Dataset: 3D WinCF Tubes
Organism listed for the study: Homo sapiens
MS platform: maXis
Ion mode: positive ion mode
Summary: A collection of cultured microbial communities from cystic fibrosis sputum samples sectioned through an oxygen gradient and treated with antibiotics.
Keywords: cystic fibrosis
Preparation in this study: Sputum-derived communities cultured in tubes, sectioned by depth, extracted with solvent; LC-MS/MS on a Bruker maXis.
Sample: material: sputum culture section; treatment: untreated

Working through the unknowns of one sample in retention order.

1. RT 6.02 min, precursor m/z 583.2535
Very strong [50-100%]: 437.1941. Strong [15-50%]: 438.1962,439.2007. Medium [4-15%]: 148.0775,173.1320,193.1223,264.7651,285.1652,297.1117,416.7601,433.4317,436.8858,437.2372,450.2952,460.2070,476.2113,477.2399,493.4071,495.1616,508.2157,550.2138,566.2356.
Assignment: Losses from the precursor: C6H10O4 to 437.1941. Low-mass fragments fit 173.1320 C13H17+.

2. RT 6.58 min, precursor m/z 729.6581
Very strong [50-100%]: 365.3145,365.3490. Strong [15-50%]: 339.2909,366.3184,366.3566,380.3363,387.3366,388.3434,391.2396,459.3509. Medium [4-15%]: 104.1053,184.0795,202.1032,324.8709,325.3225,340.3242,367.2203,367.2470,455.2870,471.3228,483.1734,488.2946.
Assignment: Low-mass fragments fit 104.1053 C5H14NO+.

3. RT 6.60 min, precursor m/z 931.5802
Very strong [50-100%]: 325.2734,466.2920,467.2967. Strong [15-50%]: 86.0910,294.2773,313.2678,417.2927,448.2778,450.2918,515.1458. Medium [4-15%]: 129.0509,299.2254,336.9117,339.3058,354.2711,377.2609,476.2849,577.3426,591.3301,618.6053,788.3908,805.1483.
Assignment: Tentative composition C44H89N2O14P2+. This ion alone may not settle the call. Estimated probability 0.78.
Peaks: 294.2773 C19H36NO+

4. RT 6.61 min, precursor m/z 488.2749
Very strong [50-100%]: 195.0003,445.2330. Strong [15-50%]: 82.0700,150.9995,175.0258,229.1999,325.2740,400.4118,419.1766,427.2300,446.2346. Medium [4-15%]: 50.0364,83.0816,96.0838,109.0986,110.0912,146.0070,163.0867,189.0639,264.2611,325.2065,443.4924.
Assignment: Tentatively the lipid LPE 17:1 (C22H44NO7P, [M+Na]+).

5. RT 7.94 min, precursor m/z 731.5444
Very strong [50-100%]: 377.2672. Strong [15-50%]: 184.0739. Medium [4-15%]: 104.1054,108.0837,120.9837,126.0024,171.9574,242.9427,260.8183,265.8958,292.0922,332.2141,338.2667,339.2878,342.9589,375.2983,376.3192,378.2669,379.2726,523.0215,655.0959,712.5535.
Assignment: Tentative composition C42H76NaO8+. A better scan would help confirm this. Estimated probability 0.84.

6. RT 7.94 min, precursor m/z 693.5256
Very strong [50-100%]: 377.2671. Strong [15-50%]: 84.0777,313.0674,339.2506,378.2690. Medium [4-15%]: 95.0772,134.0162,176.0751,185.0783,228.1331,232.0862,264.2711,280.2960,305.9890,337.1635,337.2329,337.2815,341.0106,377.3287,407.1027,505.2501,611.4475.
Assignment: Tentative composition C37H75NO8P+. What was isolated is the M+1 isotope of that ion. Estimated probability 0.71.

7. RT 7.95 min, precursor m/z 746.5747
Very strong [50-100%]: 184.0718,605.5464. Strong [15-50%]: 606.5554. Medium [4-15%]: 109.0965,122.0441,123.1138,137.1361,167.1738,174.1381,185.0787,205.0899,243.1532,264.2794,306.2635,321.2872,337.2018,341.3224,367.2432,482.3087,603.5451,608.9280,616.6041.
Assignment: Tentative composition C41H81NO8P+. Class: Glycerophospholipids. Estimated probability 0.75.
Peaks: 606.5554 C35H77NO4P+ (loss of C6H4O4); 605.5464 C39H73O4+ (loss of C2H8NO4P); 603.5451 C36H76O4P+ (loss of C5H5NO4); 367.2432 C28H31+; 337.2018 C19H29O5+; 306.2635 C16H36NO4+; 185.0787 C9H13O4+; 122.0441 C3H8NO4+

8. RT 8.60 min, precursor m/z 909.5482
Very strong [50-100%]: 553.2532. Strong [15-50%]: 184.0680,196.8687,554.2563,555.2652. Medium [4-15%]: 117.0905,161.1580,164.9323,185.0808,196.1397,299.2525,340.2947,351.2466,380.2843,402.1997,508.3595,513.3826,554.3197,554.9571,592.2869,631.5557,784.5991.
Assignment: Tentatively the lipid PI 38:4 (C47H83O13P, [M+Na]+). A better scan would help confirm this. Estimated probability 0.69.
Peaks: 185.0808 C9H13O4+; 117.0905 C6H13O2+

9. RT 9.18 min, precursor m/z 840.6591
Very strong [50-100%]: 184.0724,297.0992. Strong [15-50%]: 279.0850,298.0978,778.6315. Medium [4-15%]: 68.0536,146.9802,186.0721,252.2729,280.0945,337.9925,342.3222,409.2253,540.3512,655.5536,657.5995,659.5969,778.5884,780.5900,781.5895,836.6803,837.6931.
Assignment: Tentatively the lipid PC O-40:5 (C48H88NO7P, [M+NH4]+). What was isolated is the M+1 isotope of that ion. Estimated probability 0.56.

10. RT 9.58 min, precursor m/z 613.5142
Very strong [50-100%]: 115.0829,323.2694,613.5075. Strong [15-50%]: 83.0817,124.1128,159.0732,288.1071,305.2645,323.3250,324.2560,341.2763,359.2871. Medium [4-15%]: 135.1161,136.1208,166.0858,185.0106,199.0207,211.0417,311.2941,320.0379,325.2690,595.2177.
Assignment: Low-mass fragments fit 124.1128 C8H14N+.

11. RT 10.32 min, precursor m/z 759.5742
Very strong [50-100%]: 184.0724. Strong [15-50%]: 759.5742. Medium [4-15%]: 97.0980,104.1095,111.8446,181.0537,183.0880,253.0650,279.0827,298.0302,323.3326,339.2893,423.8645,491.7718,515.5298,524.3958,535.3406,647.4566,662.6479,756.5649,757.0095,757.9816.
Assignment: Tentative composition C42H81NO8P+. What was isolated is the M+1 isotope of that ion. Estimated probability 0.57.

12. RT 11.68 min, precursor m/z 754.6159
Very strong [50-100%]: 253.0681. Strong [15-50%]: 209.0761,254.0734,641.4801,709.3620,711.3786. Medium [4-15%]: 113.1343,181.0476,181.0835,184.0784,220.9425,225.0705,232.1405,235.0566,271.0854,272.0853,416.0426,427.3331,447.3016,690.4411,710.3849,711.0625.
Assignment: Tentative composition C44H84NO8+. A better scan would help confirm this. Much of the strong signal is not assigned to this ion.

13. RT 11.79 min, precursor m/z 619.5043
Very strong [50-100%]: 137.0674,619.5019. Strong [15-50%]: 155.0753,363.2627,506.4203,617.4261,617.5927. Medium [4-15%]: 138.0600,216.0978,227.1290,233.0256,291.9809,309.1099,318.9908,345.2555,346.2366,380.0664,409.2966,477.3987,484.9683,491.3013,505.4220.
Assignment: Unassigned.
